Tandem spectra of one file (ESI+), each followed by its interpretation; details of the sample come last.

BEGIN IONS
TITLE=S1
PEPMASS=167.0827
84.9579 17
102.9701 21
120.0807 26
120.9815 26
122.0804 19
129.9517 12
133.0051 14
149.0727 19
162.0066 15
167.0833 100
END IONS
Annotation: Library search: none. No confident formula. Precursor loses H2O to 149.0727. Small ions: 120.0807 C8H10N+. Possible markers: 120.0807 (phenylalanine immonium). Retention time: 2.0 min.

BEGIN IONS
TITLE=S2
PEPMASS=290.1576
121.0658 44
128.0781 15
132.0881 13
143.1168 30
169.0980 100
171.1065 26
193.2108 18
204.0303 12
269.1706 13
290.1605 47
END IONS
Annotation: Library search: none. No confident formula. Small ions: 121.0658 C8H9O+. Retention time: 2.3 min.

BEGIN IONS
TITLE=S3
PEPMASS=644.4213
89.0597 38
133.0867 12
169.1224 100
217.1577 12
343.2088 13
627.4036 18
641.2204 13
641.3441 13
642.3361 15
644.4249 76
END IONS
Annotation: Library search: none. No confident formula. Small ions: 133.0867 C6H13O3+, 89.0597 C4H9O2+. Possible markers: 89.0597 (polyethylene glycol unit). Retention time: 4.7 min.

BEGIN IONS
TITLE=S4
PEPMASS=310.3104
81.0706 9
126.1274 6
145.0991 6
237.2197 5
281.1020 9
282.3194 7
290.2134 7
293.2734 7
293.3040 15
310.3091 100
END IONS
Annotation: Best ion formula, uncertain: C20H40NO+. This scan alone may not settle the call. Retention time: 8.5 min.

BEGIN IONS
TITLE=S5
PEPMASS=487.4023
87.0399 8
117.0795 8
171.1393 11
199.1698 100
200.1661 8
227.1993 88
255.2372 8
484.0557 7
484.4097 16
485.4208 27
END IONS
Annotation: Best ion formula, uncertain: C28H55O6+. This scan alone may not settle the call. Retention time: 8.8 min.
Fragment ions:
  227.1993 C14H27O2+
  199.1698 C12H23O2+

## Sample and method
Source: Homo sapiens
Mass spectrometer: maXis impact HD
Method: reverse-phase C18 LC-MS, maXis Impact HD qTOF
Material: stool (fecal swab)
Extract: 90% ethanol-water
Dataset: American Gut Phase 1 - Metabolomics
Tags: human, stool, fecal, metabolome
